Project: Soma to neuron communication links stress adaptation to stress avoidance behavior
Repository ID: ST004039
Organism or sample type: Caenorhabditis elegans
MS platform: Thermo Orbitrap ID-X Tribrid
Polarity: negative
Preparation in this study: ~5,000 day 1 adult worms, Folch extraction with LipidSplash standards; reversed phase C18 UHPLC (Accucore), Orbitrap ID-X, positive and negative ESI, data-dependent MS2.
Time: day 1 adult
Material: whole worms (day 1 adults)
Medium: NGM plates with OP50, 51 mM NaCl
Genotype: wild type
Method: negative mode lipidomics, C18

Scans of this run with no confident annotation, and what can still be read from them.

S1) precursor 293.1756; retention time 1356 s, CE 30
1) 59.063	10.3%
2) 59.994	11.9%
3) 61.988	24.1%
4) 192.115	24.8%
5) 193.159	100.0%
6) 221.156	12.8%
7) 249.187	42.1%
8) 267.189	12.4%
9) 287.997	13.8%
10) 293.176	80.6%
Composition C17H25O4-; not identified further. A better scan would help confirm this.
Peak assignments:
- 293.176: precursor
- 249.187: C16H25O2-
- 193.159: C13H21O-
- 192.115: C12H16O2-•

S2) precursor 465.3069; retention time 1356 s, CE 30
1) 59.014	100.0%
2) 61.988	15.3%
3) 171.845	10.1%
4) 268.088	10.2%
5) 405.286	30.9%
Precursor loses C2H4O2 to 405.286.

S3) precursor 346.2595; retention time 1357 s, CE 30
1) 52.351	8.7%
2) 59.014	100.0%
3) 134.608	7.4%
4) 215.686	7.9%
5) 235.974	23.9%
Best ion formula, uncertain: C18H36NO5-.
Peak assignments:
- 59.014: C2H3O2-

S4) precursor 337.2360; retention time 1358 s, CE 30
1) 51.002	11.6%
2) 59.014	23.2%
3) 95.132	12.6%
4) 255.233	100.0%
Best ion formula, uncertain: C18H34NaO4-. This ion alone may not settle the call.
Peak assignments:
- 255.233: C16H31O2-
- 59.014: C2H3O2-

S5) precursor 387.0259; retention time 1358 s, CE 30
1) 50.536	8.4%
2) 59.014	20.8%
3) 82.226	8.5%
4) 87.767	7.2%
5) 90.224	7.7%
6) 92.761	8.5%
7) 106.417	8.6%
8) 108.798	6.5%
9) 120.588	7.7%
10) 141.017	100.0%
Probably not a sample metabolite as such: salt cluster ion, C10H15O10Na4-.

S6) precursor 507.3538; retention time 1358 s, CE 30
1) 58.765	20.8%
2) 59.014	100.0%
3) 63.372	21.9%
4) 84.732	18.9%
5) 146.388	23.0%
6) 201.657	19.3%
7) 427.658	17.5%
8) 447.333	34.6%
Best ion formula, uncertain: C26H51O9-.
Peak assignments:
- 447.333: C24H47O7-
- 59.014: C2H3O2-

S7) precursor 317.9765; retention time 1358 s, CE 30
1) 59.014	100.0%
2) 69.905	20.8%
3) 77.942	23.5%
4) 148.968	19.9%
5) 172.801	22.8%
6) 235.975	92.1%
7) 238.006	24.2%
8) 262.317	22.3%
Probably not a sample metabolite as such: salt cluster ion, C6H11NO8PNaK-. A better scan would help confirm this.

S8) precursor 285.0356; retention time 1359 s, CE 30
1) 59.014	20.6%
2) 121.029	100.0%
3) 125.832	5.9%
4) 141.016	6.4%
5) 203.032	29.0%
Candidate ion formulas, none certain: C10H9N2O8- (69% of fragment height). The spectrum may be mixed.

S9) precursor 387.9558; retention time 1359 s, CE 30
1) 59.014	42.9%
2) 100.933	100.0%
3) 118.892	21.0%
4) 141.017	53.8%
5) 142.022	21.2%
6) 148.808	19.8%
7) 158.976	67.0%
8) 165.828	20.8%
Likely inorganic or metal-containing ion. The spectrum may be mixed.

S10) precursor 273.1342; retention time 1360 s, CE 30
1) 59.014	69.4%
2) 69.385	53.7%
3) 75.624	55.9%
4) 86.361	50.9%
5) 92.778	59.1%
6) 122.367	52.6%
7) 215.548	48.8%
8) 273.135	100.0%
Best ion formula, uncertain: C13H21O6-. A better scan would help confirm this. Some main peaks are unassigned, so the spectrum may be mixed.

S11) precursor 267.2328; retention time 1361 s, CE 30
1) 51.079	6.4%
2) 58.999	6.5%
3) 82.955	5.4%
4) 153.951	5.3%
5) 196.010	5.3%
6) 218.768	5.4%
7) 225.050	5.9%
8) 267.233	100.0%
Best ion formula, uncertain: C17H31O2-.

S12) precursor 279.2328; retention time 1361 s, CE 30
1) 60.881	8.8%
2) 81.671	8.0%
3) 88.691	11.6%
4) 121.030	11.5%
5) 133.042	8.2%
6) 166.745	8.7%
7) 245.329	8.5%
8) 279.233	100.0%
Composition C18H31O2-; not identified further. A better scan would help confirm this.

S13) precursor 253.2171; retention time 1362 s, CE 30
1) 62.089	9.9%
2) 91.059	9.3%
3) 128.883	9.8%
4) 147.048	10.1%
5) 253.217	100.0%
Composition C16H29O2-; not identified further. A better scan would help confirm this.

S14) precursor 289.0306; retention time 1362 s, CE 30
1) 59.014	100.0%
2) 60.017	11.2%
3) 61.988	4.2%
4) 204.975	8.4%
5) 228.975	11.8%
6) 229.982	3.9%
Candidate ion formulas, none certain: C9H9N2O9- (59% of fragment height). The spectrum may be mixed.

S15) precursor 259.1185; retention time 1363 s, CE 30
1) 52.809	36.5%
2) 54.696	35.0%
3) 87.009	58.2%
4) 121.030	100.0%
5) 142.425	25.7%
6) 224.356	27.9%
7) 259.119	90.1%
Composition C12H19O6-; not identified further.
Peak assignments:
- 259.119: precursor
- 121.030: C7H5O2-
- 87.009: C3H3O3-
